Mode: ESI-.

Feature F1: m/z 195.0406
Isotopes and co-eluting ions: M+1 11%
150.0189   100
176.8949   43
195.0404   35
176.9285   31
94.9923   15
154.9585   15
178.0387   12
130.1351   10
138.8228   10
Best ion formula, uncertain: C8H7N2O4-. RT = 20.4 min Collision energy 35.

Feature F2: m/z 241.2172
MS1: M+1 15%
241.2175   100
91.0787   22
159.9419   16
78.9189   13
Best ion formula, uncertain: C15H29O2-. RT = 20.4 min Collision energy 35.

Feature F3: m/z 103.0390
57.0334   100 (C3H5O-)
59.0493   29 (C3H7O-)
103.0391   21 (precursor)
59.0240   19
59.0127   17 (C2H3O2-)
73.0287   12 (C3H5O2-)
71.0492   9
Best ion formula, uncertain: C4H7O3-. This spectrum alone may not be enough to confirm it. (p = 0.68). RT = 20.5 min Collision energy 35.

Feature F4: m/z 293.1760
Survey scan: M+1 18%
221.1542   100 (C14H21O2-)
236.1052   72
220.1471   43
143.0697   11
71.0125   10 (C3H3O2-)
151.1911   9
161.9097   8
144.8998   8
76.0521   8
72.0553   8
65.9935   7
Tentatively CC(C)(C)C1=CC(O)(CCC(=O)O)C=C(C(C)(C)C)C1=O or a related isomer (C17H26O4, [M-H]-). (p = 0.50). RT = 20.5 min Collision energy 35.
Structure candidates for C17H26O4 [M-H]-, most likely first: CC(C)(C)C1=CC(O)(CCC(=O)O)C=C(C(C)(C)C)C1=O 0.33; 2-(3,5-ditert-butyl-4-hydroxyphenoxy)propanoic acid, CC(Oc1cc(C(C)(C)C)c(O)c(C(C)(C)C)c1)C(=O)O 0.10; something else 0.57

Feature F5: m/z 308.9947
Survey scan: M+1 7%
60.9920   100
Candidate ion formulas, none certain: C9H11O8P2-, score 0.35. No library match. RT = 20.7 min Collision energy 35.

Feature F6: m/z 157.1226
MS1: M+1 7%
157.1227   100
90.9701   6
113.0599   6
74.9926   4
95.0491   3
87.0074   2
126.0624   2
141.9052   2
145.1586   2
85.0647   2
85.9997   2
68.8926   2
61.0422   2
No confident formula. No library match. RT = 20.9 min Collision energy 35.

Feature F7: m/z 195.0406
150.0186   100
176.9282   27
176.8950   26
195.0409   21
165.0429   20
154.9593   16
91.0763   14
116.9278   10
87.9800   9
Best ion formula, uncertain: C8H7N2O4-. The spectrum may be mixed. RT = 21.1 min Collision energy 35.

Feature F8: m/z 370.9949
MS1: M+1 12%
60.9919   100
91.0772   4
Candidate ion formulas, none certain: C11H9N4O7P2-, score 0.11. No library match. RT = 21.4 min Collision energy 35.

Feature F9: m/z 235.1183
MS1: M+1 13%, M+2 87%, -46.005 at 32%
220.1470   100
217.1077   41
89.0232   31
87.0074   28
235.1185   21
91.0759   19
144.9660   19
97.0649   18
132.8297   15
Precursor loses H2O to 217.1077. By mass alone: 91.0759 C4H11O2-, 89.0232 C3H5O3-, 87.0074 C3H3O3-. Commonly read as 89.0232 (lactate), though other structures fit. No confident formula. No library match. RT = 21.5 min Collision energy 35.

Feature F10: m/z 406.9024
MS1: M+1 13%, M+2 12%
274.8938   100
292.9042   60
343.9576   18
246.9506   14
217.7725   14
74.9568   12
Likely inorganic or metal-containing ion. (p = 0.65). RT = 21.6 min Collision energy 35.

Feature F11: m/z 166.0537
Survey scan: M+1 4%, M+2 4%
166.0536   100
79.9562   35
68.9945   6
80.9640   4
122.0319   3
Candidate ion formulas, none certain: C5H12NO3S-, score 0.61. If right, neutral C5H13NO3S, [M-H]-. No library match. RT = 21.6 min Collision energy 35.

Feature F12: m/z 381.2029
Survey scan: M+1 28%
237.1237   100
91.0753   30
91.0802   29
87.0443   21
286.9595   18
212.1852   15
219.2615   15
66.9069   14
By mass alone: 91.0753 C4H11O2-, 87.0443 C4H7O2-. No confident formula. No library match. RT = 21.7 min Collision energy 35.

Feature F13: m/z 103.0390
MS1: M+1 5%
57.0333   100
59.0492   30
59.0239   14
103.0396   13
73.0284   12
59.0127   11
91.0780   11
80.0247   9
Precursor loses CH2O to 73.0284, CO2 to 59.0492, CH2O2 to 57.0333. Candidate ion formulas, none certain: C4H7O3-, score 0.81. If C4H7O3-: fragments: 73.0284 C3H5O2-, 59.0492 C3H7O-, 59.0127 C2H3O2-, 57.0333 C3H5O-. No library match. RT = 21.8 min Collision energy 35.

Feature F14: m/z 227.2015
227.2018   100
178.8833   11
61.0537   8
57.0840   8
Best ion formula, uncertain: C14H27O2-. The spectrum may be mixed. RT = 21.9 min Collision energy 35.

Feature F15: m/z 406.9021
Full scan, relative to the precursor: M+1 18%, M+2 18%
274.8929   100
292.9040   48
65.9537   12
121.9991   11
Likely inorganic or metal-containing ion. (p = 0.65). RT = 21.9 min Collision energy 35.

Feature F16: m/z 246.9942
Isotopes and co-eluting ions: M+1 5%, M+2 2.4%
60.9920   100 (CHO3-)
Best ion formula, uncertain: C10H9Cl2O3-. (p = 0.54). RT = 22.0 min Collision energy 35.
Structure candidates for C10H10Cl2O3 [M-H]-, most likely first: 4-(2,4-Dichlorophenoxy)butanoic acid, O=C(O)CCCOc1ccc(Cl)cc1Cl 0.30; something else 0.70

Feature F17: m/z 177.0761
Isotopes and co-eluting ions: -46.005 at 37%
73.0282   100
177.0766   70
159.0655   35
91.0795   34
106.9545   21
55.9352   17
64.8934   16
Precursor loses H2O to 159.0655. By mass alone: 73.0282 C3H5O2-. No confident formula. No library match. RT = 22.1 min Collision energy 35.

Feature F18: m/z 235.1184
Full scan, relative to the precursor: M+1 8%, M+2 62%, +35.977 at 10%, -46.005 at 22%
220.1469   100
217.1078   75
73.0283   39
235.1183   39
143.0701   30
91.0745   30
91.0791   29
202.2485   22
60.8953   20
Precursor loses H2O to 217.1078. By mass alone: 73.0283 C3H5O2-. No confident formula. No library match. RT = 22.1 min Collision energy 35.

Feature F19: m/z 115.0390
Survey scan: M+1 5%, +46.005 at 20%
71.0491   100 (C4H7O-)
115.0392   66 (precursor)
97.0286   27 (C5H5O2-)
59.0128   12 (C2H3O2-)
98.0650   6
Likely formula C5H8O3 ([M-H]-, ion C5H7O3-). (p = 0.86). RT = 22.2 min Collision energy 35.
Structure candidates for C5H8O3 [M-H]-, most likely first: 5-oxopentanoate, O=CCCCC(=O)O 0.18; Levulinic acid, CC(=O)CCC(=O)O 0.07; 4-hydroxypent-2-enoic acid, CC(O)C=CC(=O)O 0.06; 2-Methylacetoacetic acid, CC(=O)C(C)C(=O)O 0.04; 5-hydroxypent-4-enoic acid, O=C(O)CCC=CO (in silico) 0.03; something else 0.62

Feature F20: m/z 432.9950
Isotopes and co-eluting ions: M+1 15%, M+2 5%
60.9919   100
Candidate ion formulas, none certain: C14H9O16-, score 0.21. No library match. RT = 22.3 min Collision energy 35.

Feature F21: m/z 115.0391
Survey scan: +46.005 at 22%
71.0491   100 (C4H7O-)
115.0392   55 (precursor)
97.0282   21 (C5H5O2-)
59.0127   10 (C2H3O2-)
91.0791   10
71.0126   10 (C3H3O2-)
Likely formula C5H8O3 ([M-H]-, ion C5H7O3-). (p = 0.85). RT = 22.5 min Collision energy 35.
Structure candidates for C5H8O3 [M-H]-, most likely first: 5-oxopentanoate, O=CCCCC(=O)O 0.18; Levulinic acid, CC(=O)CCC(=O)O 0.07; 4-hydroxypent-2-enoic acid, CC(O)C=CC(=O)O 0.06; 2-Methylacetoacetic acid, CC(=O)C(C)C(=O)O 0.04; 5-hydroxypent-4-enoic acid, O=C(O)CCC=CO (in silico) 0.03; something else 0.62

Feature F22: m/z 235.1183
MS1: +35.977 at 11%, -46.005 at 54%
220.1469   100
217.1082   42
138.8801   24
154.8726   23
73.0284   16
Precursor loses H2O to 217.1082. By mass alone: 73.0284 C3H5O2-. No confident formula. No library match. RT = 22.6 min Collision energy 35.

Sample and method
Source: Mus musculus
Acquired on: Thermo Q Exactive Orbitrap
Treatment: IL-2 and IL-15 stimulation
Material: primary NK cells from spleen
Project: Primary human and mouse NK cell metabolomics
